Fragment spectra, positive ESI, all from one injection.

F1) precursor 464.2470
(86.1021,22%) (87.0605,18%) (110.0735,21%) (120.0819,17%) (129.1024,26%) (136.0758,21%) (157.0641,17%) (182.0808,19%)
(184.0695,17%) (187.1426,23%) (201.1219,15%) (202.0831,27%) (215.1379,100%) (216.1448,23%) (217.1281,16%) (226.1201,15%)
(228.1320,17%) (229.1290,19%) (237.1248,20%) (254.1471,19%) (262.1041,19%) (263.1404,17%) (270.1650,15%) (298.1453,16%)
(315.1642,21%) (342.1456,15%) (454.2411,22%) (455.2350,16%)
Small ions: 136.0758 C8H10NO+, 129.1024 C6H13N2O+. Often a marker: 136.0758 (tyrosine immonium); isomers are possible. No formula scored well. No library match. RT 3.0 min.

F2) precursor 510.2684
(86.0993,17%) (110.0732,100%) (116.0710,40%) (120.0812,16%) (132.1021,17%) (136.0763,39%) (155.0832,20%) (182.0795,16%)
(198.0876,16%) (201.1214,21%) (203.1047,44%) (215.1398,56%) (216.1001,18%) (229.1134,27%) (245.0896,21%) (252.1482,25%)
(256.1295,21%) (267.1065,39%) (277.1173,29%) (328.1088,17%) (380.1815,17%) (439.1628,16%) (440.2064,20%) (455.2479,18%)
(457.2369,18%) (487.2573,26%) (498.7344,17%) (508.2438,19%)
Small ions: 132.1021 C6H14NO2+, 120.0812 C8H10N+, 116.0710 C5H10NO2+. Often a marker: 120.0812 (phenylalanine immonium); isomers are possible. No formula scored well. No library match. RT 3.0 min.

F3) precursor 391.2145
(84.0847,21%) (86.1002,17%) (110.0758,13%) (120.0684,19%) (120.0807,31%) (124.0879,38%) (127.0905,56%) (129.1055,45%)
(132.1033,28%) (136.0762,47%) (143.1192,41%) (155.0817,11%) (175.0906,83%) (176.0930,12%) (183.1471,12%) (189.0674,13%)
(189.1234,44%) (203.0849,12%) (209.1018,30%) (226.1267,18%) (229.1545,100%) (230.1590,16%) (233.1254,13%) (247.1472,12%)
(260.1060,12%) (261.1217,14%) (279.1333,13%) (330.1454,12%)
Small ions: 136.0762 C8H10NO+, 120.0807 C8H10N+. Often a marker: 136.0762 (tyrosine immonium), 120.0807 (phenylalanine immonium); isomers are possible. No formula scored well. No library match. RT 3.2 min.

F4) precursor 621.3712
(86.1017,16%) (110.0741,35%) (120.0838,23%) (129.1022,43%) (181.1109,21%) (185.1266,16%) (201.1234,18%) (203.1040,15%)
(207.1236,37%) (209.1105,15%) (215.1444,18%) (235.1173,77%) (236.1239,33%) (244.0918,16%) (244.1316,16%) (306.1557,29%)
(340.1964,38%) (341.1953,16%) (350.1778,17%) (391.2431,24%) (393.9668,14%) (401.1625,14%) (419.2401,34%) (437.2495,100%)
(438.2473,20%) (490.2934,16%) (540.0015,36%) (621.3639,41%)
Likely formula C29H48N8O7 ([M+H]+, ion C29H49N8O7+). This scan alone may not settle the call. RT 3.2 min.
Peaks: 621.3639 = C29H49N8O7+ precursor | 490.2934 = C27H36N7O2+ | 438.2473 = C23H36NO7+ | 437.2495 = C20H33N6O5+ | 401.1625 = C14H23N7O7+• | 350.1778 = C11H24N7O6+ | 340.1964 = C15H26N5O4+ | 306.1557 = C14H20N5O3+ | 244.1316 = C15H18NO2+ | 244.0918 = C9H14N3O5+ | 207.1236 = C10H15N4O+ | 203.1040 = C9H11N6+ | 201.1234 = C9H17N2O3+ | 129.1022 = C6H13N2O+

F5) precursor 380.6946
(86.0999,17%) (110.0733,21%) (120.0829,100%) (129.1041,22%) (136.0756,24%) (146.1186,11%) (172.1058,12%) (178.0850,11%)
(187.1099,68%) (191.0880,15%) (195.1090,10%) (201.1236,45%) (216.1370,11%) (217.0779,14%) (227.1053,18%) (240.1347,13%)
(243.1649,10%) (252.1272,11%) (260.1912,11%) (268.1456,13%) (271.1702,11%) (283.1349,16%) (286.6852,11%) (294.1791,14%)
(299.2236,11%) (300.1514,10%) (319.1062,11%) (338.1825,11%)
Small ions: 136.0756 C8H10NO+. Often a marker: 136.0756 (tyrosine immonium); isomers are possible. No formula scored well. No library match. RT 3.3 min.

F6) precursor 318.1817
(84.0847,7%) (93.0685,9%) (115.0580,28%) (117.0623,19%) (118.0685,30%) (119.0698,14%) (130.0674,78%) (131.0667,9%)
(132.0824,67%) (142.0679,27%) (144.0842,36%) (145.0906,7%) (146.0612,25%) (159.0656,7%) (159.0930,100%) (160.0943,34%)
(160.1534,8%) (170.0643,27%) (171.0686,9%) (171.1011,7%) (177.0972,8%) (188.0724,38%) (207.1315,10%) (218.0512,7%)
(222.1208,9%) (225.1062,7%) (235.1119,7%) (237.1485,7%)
The ion is C17H24N3O3+. This scan alone may not settle the call. Much of the strong signal is not assigned to this ion. RT 3.5 min.

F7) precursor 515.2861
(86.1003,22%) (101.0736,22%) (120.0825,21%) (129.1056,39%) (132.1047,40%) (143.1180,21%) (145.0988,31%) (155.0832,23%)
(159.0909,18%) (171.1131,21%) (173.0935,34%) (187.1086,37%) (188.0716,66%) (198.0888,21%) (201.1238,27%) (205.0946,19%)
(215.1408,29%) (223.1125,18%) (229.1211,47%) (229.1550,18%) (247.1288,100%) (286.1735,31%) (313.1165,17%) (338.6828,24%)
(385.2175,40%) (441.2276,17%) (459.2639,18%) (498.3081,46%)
Small ions: 159.0909 C10H11N2+, 143.1180 C7H15N2O+. Often a marker: 159.0909 (tryptophan immonium); isomers are possible. No formula scored well. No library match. RT 3.6 min.

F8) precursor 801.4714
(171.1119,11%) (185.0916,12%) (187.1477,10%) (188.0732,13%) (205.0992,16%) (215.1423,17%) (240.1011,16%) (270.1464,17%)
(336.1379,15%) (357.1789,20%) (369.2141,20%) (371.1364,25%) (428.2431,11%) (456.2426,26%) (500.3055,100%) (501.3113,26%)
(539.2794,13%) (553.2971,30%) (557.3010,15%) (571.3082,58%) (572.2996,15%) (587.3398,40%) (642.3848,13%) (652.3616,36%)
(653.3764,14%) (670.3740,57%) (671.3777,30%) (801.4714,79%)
Ion formula probably C36H65N8O12+. RT 3.8 min.
Peaks: 801.4714 = C36H65N8O12+ precursor | 671.3777 = C34H51N6O8+ | 270.1464 = C13H16N7+ | 240.1011 = C15H14NO2+ | 215.1423 = C15H19O+ | 187.1477 = C14H19+ | 185.0916 = C8H13N2O3+ | 171.1119 = C8H15N2O2+

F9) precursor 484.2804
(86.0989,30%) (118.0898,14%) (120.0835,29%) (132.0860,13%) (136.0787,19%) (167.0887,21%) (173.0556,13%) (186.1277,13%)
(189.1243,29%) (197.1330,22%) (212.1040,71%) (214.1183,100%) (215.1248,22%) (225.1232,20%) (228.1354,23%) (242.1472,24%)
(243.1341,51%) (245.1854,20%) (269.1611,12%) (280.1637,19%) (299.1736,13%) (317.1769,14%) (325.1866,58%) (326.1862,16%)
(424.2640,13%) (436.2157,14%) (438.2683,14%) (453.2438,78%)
No formula scored well. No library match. RT 3.9 min.

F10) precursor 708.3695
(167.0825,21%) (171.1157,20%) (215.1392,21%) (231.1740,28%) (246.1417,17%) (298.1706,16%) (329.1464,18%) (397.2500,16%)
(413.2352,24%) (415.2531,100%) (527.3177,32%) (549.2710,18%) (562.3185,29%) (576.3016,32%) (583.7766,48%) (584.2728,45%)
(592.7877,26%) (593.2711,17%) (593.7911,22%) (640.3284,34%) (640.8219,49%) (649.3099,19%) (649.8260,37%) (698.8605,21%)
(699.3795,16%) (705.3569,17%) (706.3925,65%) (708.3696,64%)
Small ions: 171.1157 C13H15+. No formula scored well. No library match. RT 4.0 min.

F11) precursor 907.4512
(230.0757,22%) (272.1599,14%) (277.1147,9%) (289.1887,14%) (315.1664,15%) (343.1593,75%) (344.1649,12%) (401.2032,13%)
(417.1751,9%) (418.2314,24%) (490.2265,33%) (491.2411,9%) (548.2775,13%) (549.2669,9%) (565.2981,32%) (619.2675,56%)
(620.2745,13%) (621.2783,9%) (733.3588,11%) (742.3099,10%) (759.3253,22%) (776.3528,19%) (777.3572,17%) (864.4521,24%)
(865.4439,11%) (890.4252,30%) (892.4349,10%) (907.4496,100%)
Precursor loses NH3 to 890.4252, C2H2O to 865.4439. No formula scored well. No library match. RT 4.0 min.

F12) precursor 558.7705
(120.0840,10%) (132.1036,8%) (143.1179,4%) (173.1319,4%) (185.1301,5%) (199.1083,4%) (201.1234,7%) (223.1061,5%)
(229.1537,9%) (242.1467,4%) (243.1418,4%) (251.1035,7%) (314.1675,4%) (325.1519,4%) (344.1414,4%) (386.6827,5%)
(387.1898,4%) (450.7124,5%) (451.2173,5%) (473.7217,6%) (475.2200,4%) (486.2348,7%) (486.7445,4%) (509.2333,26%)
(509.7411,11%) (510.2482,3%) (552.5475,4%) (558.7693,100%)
Small ions: 173.1319 C13H17+, 143.1179 C7H15N2O+. No formula scored well. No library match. RT 4.1 min.

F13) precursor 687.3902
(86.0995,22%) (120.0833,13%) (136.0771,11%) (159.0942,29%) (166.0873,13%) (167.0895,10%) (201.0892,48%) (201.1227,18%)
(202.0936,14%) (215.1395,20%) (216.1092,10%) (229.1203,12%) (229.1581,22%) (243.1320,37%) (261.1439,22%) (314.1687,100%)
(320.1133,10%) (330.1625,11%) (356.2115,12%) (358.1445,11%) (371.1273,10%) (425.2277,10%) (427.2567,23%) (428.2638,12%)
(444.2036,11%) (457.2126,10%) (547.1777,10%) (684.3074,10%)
Likely formula C31H54N6O11 ([M+H]+, ion C31H55N6O11+). This scan alone may not settle the call. RT 4.1 min.
Peaks: 457.2126 = C16H33N4O11+ | 428.2638 = C22H38NO7+ | 427.2567 = C22H37NO7+• | 425.2277 = C21H33N2O7+ | 229.1581 = C16H21O+ | 216.1092 = C7H14N5O3+ | 215.1395 = C10H19N2O3+ | 201.1227 = C9H17N2O3+ | 201.0892 = C11H11N3O+•

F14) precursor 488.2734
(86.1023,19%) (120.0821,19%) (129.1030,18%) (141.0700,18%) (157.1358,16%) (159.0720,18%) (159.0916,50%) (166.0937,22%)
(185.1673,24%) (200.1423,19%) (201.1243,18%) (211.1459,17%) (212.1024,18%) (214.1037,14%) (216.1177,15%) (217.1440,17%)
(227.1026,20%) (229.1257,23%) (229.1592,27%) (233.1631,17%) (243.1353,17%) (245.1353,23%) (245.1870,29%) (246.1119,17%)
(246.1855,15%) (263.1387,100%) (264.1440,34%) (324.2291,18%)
Small ions: 159.0916 C10H11N2+, 141.0700 C11H9+. Often a marker: 159.0916 (tryptophan immonium); isomers are possible. No formula scored well. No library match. RT 4.2 min.

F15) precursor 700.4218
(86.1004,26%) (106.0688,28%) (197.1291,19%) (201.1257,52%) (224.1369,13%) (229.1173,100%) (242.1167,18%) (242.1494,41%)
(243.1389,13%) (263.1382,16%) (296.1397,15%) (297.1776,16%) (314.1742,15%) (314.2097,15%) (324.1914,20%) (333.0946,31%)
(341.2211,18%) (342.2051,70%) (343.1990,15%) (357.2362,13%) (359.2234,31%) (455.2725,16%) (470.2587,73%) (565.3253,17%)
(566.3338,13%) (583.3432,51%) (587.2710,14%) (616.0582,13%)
Ion formula probably C32H58N7O10+. RT 4.4 min.
Peaks: 470.2587 = C21H36N5O7+ | 342.2051 = C21H28NO3+ | 341.2211 = C21H29N2O2+ | 314.1742 = C19H24NO3+ | 263.1382 = C14H19N2O3+ | 242.1494 = C11H20N3O3+ | 242.1167 = C15H16NO2+ | 229.1173 = C10H17N2O4+

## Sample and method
Organism: Homo sapiens
Instrument: maXis
Run details: extract: ethyl acetate and methanol; method: Bruker maXis Impact II, C18 reversed-phase LC-MS/MS; clinical group: cystic fibrosis; material: sputum
Study: Longitudinal CF Sputum Samples
